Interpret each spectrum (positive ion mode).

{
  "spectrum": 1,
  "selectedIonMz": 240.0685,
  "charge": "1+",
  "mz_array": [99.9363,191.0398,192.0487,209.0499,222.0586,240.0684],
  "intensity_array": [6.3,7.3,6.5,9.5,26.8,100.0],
  "ann": ["","C10H9NOS+•","C10H10NOS+ (CH4O2 lost)","C10H11NO2S+•","C11H12NO2S+ (H2O lost)","C11H14NO3S+ (precursor)"]
}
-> Ion formula probably C11H14NO3S+. Observed at 2.4 min.
Possible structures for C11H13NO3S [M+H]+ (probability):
Xanthiazone, CC1(C)C(CO)=CC(=O)C2=C1SCC(O)=N2 (0.18)
CC1C(CO)NC(=C2C=CC=CC2=O)S1=O (in silico) (0.09)
none of these (0.73)

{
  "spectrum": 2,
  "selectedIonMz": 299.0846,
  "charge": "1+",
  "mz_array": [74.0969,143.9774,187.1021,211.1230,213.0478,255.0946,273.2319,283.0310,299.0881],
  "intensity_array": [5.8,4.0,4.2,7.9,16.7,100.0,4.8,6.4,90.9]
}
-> Losses from the precursor: CO2 to 255.0946. Formula candidates: C16H15N2O2S+ 0.72; C10H16N2NaO7+ 0.28. The first would be C16H14N2O2S as [M+H]+. If C16H15N2O2S+: fragments: 255.0946 C15H15N2S+, 213.0478 C12H9N2S+, 211.1230 C14H15N2+. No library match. Observed at 2.5 min.

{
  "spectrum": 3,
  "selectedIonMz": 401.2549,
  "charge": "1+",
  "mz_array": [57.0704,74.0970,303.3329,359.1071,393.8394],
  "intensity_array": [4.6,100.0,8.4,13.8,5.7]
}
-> By mass alone: 74.0970 C4H12N+. Formula candidates: C22H33N4O3+ 0.15. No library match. Observed at 3.3 min.

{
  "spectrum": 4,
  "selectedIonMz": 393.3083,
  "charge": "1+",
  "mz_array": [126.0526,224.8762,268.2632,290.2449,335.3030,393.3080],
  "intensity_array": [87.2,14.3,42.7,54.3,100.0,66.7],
  "ann": ["C4H9NNaO2+","","C17H34NO+","C17H33NNaO+","C19H40N2NaO+ (C2H2O2 lost)","C21H42N2NaO3+ (precursor)"]
}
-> [M+Na]+ of C21H42N2O3; probably Myristamidopropyl betaine, CCCCCCCCCCCCCC(=O)NCCC[N+](C)(C)CC(=O)[O-] or a near isomer. Likely class: Carboxylic acids and derivatives. Observed at 5.2 min.
Possible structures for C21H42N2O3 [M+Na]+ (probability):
Myristamidopropyl betaine, CCCCCCCCCCCCCC(=O)NCCC[N+](C)(C)CC(=O)[O-] (0.74)
none of these (0.26)

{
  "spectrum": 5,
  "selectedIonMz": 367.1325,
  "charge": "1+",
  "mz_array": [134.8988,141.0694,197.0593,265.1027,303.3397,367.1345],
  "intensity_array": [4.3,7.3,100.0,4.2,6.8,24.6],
  "ann": ["","C11H9+","C13H9O2+","","","C25H19O3+ (precursor)"]
}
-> Likely formula C25H18O3 ([M+H]+, ion C25H19O3+). Likely class: Benzene and substituted derivatives. This scan alone may not settle the call. Observed at 6.1 min.
Possible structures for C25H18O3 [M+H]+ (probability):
bis(4-phenoxyphenyl)methanone, O=C(c1ccc(Oc2ccccc2)cc1)c1ccc(Oc2ccccc2)cc1 (0.42)
bis[4-(4-hydroxyphenyl)phenyl]methanone, O=C(c1ccc(-c2ccc(O)cc2)cc1)c1ccc(-c2ccc(O)cc2)cc1 (0.03)
none of these (0.55)

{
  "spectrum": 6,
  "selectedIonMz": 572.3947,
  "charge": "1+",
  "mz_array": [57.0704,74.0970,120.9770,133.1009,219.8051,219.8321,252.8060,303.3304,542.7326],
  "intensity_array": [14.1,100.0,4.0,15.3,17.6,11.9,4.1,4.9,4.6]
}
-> Formula candidates: C34H54NO6+ 0.58. If C34H54NO6+: fragment formulas: 133.1009 C10H13+, 120.9770 C2HO6+, 57.0704 C4H9+. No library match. Observed at 6.2 min.

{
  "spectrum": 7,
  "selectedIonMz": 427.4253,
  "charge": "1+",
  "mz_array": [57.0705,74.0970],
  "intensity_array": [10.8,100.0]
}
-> Formula candidates: C26H55N2O2+ 0.64. The first would be C26H54N2O2 as [M+H]+. If C26H55N2O2+: fragments: 74.0970 C4H12N+, 57.0705 C4H9+. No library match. Observed at 6.2 min.

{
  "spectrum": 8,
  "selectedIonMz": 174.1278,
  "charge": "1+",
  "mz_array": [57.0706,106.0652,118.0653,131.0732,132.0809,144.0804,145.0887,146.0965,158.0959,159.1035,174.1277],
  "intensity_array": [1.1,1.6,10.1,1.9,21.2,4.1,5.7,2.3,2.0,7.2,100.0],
  "ann": ["C4H9+","C7H8N+ (C5H8 lost)","C8H8N+ (C4H8 lost)","","C9H10N+ (C3H6 lost)","C10H10N+ (C2H6 lost)","C10H11N+•","C10H12N+ (C2H4 lost)","C11H12N+ (CH4 lost)","C11H13N+•","C12H16N+ (precursor)"]
}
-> [M+H]+ of C12H15N, probably 2,2,4-Trimethyl-1,2-dihydroquinoline, CC1=CC(C)(C)Nc2ccccc21. Likely class: Quinolines and derivatives. Observed at 6.4 min.
Possible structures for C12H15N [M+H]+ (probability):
2,2,4-Trimethyl-1,2-dihydroquinoline, CC1=CC(C)(C)Nc2ccccc21 (0.88)
none of these (0.12)

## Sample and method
Organism: Escherichia coli
Mass spectrometer: Q Exactive HF
Study design: Bacillus subtilis and Escherichia coli cultures were exposed to a pool of four xenobiotics (sulfamethoxazole, sulfadimethoxine, cyproconazole, asulam) to look for biotransformation products. Samples were taken over a time course, with a control run at each time point.
Preparation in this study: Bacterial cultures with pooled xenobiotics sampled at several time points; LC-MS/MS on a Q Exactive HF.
Time: time point 2
Method: Q Exactive HF
Title: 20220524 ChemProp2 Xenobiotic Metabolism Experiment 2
